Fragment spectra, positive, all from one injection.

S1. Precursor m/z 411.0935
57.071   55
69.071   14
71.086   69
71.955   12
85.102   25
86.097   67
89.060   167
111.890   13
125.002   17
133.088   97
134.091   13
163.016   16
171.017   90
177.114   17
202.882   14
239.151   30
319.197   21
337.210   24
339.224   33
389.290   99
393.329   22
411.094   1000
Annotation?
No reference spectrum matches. No confident formula. Small ions: 89.060 C4H9O2+, 86.097 C5H12N+, 85.102 C6H13+, 71.086 C5H11+, 69.071 C5H9+, 57.071 C4H9+. Often a marker: 89.060 (polyethylene glycol unit), 86.097 (leucine or isoleucine immonium); isomers are possible. RT = 248 s

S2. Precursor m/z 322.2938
57.070   305 C4H9+
59.050   29
71.086   247 C5H11+
85.101   202 C6H13+
87.044   100 C4H7O2+
89.060   1000
90.064   30
99.118   20
107.071   85 C4H11O3+
133.086   184
151.097   935 C6H15O4+
152.103   73
281.053   23
283.032   29
299.061   438
300.061   148
301.058   105
305.274   66
306.276   28
What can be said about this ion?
[M+NH4]+ of C17H36O4; probably 2-[2-(2-undecoxyethoxy)ethoxy]ethanol, CCCCCCCCCCCOCCOCCOCCO or a near isomer. Class: Organooxygen compounds. Estimated probability 0.71. RT = 249 s.
Candidates for C17H36O4 [M+NH4]+, with the chance of each: 0.71 2-[2-(2-undecoxyethoxy)ethoxy]ethanol, CCCCCCCCCCCOCCOCCOCCO; 0.29 not listed

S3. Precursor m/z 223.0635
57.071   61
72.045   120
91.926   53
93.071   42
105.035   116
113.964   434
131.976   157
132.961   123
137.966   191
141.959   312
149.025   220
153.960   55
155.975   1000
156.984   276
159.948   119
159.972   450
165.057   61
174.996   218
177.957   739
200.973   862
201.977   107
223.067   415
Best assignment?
Likely inorganic or metal-containing ion. Estimated probability 0.80. RT = 249 s

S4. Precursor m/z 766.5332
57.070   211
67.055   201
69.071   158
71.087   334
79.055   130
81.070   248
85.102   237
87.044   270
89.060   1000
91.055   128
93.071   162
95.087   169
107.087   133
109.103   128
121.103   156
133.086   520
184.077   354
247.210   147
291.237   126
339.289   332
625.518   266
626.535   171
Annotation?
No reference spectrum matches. No confident formula. Precursor loses C2H8NO4P to 625.518. Small ions: 121.103 C9H13+, 109.103 C8H13+, 107.087 C8H11+, 95.087 C7H11+, 93.071 C7H9+, 89.060 C4H9O2+, 87.044 C4H7O2+, 85.102 C6H13+, 79.055 C6H7+, 71.087 C5H11+, 69.071 C5H9+, 57.070 C4H9+. Often a marker: 89.060 (polyethylene glycol unit); isomers are possible. RT = 249 s

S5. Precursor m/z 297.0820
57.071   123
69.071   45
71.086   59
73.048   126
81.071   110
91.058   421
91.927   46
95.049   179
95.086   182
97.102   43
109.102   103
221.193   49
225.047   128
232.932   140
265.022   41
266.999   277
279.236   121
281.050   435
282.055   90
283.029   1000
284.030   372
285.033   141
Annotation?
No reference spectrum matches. No confident formula. Small ions: 109.102 C8H13+, 81.071 C6H9+, 71.086 C5H11+, 57.071 C4H9+. RT = 250 s

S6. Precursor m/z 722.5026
57.071   150 C4H9+
71.086   228 C5H11+
85.102   220 C6H13+
87.045   173 C4H7O2+
89.060   1000 C4H9O2+
116.007   26
121.066   54 C8H9O+
131.072   37
133.086   598 C6H13O3+
138.033   29
147.082   48 C10H11O+
165.092   40
177.115   110
184.074   273
185.078   29
247.209   175
273.224   43 C19H29O+
291.237   231
446.046   33
447.351   59
460.494   31
521.591   27
What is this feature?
[M+NH4]+ of C37H68O12; a weak lead is CCCCCCCCCc1ccc(OCCOCCOCCOCCOCCOCCOCCOCCOCCOCCOCCO)cc1 or something close to it. Class: Phenol ethers. Estimated probability 0.52. RT = 251 s.
Candidates for C37H68O12 [M+NH4]+, with the chance of each: 0.37 CCCCCCCCCc1ccc(OCCOCCOCCOCCOCCOCCOCCOCCOCCOCCOCCO)cc1; 0.11 CCCCCCC(C)(C)c1ccc(OCCOCCOCCOCCOCCOCCOCCOCCOCCOCCOCCO)cc1; 0.06 CCC(C)CCC(CC)c1ccc(OCCOCCOCCOCCOCCOCCOCCOCCOCCOCCOCCO)cc1; 0.46 not listed

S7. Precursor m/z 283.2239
57.070   234 C4H9+
69.070   119 C5H9+
71.050   33 C4H7O+
71.086   177 C5H11+
81.071   105 C6H9+
83.086   89 C6H11+
85.066   19
85.102   98 C6H13+
93.070   23 C7H9+
95.086   82 C7H11+
97.102   51 C7H13+
101.061   22 C5H9O2+
107.087   62 C8H11+
109.102   60 C8H13+
121.102   28 C9H13+
123.118   21 C9H15+
137.134   19
149.134   27 C11H17+
242.284   505
243.291   92
247.245   33
283.224   1000 C15H32NaO3+ precursor
Identity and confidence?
The ion is C15H32NaO3+. Class: Organooxygen compounds. Another ion of the same compound would help confirm this. Estimated probability 0.98. RT = 251 s

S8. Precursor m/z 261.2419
57.070   1000 C4H9+
59.050   64 C3H7O+
63.045   39
71.086   528 C5H11+
74.901   35
85.101   444 C6H13+
86.105   58
89.060   966
90.977   54
94.075   35
107.070   909 C4H11O3+
152.019   43
163.149   44 C12H19+ (C3H14O3 lost)
245.229   51
Annotation?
[M+H]+ of C15H32O3; probably 2-(2-undecoxyethoxy)ethanol, CCCCCCCCCCCOCCOCCO or a near isomer. Class: Organooxygen compounds. Estimated probability 0.74. RT = 252 s.
Candidates for C15H32O3 [M+H]+, with the chance of each: 0.74 2-(2-undecoxyethoxy)ethanol, CCCCCCCCCCCOCCOCCO; 0.26 not listed

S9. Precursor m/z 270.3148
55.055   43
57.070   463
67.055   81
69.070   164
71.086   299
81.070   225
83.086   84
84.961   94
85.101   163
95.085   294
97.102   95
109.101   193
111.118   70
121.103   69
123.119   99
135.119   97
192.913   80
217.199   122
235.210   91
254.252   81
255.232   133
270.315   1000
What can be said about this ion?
The ion is C18H40N+. RT = 252 s

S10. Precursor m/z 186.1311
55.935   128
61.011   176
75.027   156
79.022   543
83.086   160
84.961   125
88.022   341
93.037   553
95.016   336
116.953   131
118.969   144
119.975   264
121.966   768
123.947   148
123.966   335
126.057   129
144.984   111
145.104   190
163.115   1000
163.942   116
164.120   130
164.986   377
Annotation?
Best ion formula, uncertain: C10H20NS+. Some main peaks are unassigned, so the spectrum may be mixed. RT = 263 s

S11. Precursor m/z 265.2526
55.055   280 C4H7+
57.071   257 C4H9+
67.055   194 C5H7+
69.070   399 C5H9+
71.086   212 C5H11+
81.070   490 C6H9+
83.086   337 C6H11+
87.045   192
93.070   114 C7H9+
95.086   570 C7H11+
97.101   374 C7H13+
109.101   461 C8H13+
111.118   110 C8H15+
121.103   276 C9H13+
123.118   174 C9H15+
135.119   296 C10H15+
194.137   190
203.139   1000
212.145   794
221.153   214
247.246   301
265.252   573 C18H33O+ precursor
What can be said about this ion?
The ion is C18H33O+. Estimated probability 1.00. RT = 265 s

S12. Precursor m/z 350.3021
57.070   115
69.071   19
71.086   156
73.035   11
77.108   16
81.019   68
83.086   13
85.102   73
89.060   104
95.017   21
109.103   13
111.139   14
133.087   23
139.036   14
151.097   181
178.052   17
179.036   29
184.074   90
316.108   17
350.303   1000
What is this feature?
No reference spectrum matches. No confident formula. Small ions: 109.103 C8H13+, 89.060 C4H9O2+, 85.102 C6H13+, 83.086 C6H11+, 71.086 C5H11+, 69.071 C5H9+, 57.070 C4H9+. Often a marker: 89.060 (polyethylene glycol unit); isomers are possible. RT = 266 s

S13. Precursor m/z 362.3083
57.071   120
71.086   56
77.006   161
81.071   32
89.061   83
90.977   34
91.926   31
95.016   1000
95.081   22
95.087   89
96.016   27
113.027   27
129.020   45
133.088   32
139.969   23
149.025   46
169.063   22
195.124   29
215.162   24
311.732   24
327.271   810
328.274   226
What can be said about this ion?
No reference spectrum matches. No confident formula. Precursor loses H2O + NH3 to 327.271. Small ions: 95.087 C7H11+, 89.061 C4H9O2+, 71.086 C5H11+, 57.071 C4H9+. RT = 267 s

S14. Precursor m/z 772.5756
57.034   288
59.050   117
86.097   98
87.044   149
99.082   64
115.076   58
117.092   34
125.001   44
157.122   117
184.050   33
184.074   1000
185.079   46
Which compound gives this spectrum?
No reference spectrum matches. No confident formula. Small ions: 87.044 C4H7O2+, 86.097 C5H12N+, 59.050 C3H7O+, 57.034 C3H5O+. RT = 270 s

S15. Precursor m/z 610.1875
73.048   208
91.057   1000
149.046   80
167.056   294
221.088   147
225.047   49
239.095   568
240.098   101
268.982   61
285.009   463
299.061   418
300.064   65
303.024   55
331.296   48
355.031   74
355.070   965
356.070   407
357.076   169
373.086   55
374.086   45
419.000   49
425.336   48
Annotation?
Likely siloxane background ion. Estimated probability 0.95. RT = 272 s

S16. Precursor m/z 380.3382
57.070   275 C4H9+
71.083   45
71.086   283 C5H11+
73.029   45 C3H5O2+
73.065   43 C4H9O+
85.102   222 C6H13+
87.044   416 C4H7O2+
89.060   1000
107.071   69 C4H11O3+
129.050   307
131.029   45
133.086   414
142.030   38
145.043   417
151.098   37
177.115   136
184.075   37
195.123   378 C8H19O5+
347.289   37
363.313   483 C20H43O5+ (NH3 lost)
364.320   130
365.306   37
Which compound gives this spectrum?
[M+NH4]+ of C20H42O5; a weak lead is 3,6,9,12-Tetraoxatetracosan-1-ol, CCCCCCCCCCCCOCCOCCOCCOCCO or something close to it. Class: Organooxygen compounds. A better scan would help confirm this. Estimated probability 0.65. RT = 273 s.
Candidates for C20H42O5 [M+NH4]+, with the chance of each: 0.65 3,6,9,12-Tetraoxatetracosan-1-ol, CCCCCCCCCCCCOCCOCCOCCOCCO; 0.03 2-[2-[2-[2-(9-methylundecoxy)ethoxy]ethoxy]ethoxy]ethanol, CCC(C)CCCCCCCCOCCOCCOCCOCCO; 0.32 not listed

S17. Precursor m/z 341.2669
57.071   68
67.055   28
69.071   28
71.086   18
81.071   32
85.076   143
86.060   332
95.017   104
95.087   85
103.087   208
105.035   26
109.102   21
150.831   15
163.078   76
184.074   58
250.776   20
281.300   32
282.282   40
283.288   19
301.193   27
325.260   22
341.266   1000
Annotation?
The ion is C18H38NaO4+. Another ion of the same compound would help confirm this. RT = 274 s

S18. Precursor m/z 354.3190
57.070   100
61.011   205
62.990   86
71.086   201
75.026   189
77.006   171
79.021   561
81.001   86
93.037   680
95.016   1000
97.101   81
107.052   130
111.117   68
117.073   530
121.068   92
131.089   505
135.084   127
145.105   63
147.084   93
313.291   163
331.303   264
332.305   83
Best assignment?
Best ion formula, uncertain: C18H44NO5+. Another ion of the same compound would help confirm this. Some main peaks are unassigned, so the spectrum may be mixed. RT = 275 s

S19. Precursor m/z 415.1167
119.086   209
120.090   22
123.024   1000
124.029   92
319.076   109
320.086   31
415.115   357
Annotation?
Likely formula C26H16F2O3 ([M+H]+, ion C26H17F2O3+). Class: Benzene and substituted derivatives. Estimated probability 0.83. RT = 276 s.
Candidates for C26H16F2O3 [M+H]+, with the chance of each: 0.46 O=C(c1ccc(F)cc1)c1ccc(Oc2ccc(C(=O)c3ccc(F)cc3)cc2)cc1; 0.07 O=C(c1ccc(Oc2ccc(C(=O)c3ccccc3F)cc2)cc1)c1ccccc1F; 0.06 O=C(c1ccc(Oc2ccc(C(=O)c3cccc(F)c3)cc2)cc1)c1cccc(F)c1; 0.41 not listed

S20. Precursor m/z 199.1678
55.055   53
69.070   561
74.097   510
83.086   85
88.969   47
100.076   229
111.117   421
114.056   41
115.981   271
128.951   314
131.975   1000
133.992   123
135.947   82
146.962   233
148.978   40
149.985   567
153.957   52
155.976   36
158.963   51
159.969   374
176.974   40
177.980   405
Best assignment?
Likely formula C12H22O2 ([M+H]+, ion C12H23O2+). Some main peaks are unassigned, so the spectrum may be mixed. RT = 276 s

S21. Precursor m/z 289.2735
57.070   583 C4H9+
71.086   517 C5H11+
83.086   20
85.101   302 C6H13+
89.060   227
90.977   44
95.086   24
107.070   242 C4H11O3+
153.006   100
155.019   209
171.014   1000
172.017   106
173.013   54
191.182   27
221.106   29
223.120   53
239.113   244
240.117   26
267.058   108
Identity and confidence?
The ion is C17H37O3+. Another ion of the same compound would help confirm this. Estimated probability 0.97. RT = 277 s

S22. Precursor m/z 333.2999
57.070   507 C4H9+
58.074   30
71.086   555 C5H11+
72.090   30
81.071   31
83.087   22
85.101   379 C6H13+
89.060   1000
90.064   54
107.071   44 C4H11O3+
109.103   26
133.088   96
151.097   508 C6H15O4+
152.102   50
159.118   27
173.014   99
241.114   27
What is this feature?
[M+H]+ of C19H40O4; a weak lead is 2-[2-(2-tridecoxyethoxy)ethoxy]ethanol, CCCCCCCCCCCCCOCCOCCOCCO or something close to it. Class: Organooxygen compounds. Estimated probability 0.65. RT = 278 s.
Candidates for C19H40O4 [M+H]+, with the chance of each: 0.65 2-[2-(2-tridecoxyethoxy)ethoxy]ethanol, CCCCCCCCCCCCCOCCOCCOCCO; 0.04 2-[2-[2-(11-methyldodecoxy)ethoxy]ethoxy]ethanol, CC(C)CCCCCCCCCCOCCOCCOCCO; 0.31 not listed

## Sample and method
Instrument: Q-Exactive
Run type: blank
Method: C18 reversed-phase, positive mode, Q-Exactive
Data set: Mouse Blood Metabolites
Tags: Mouse, Blood
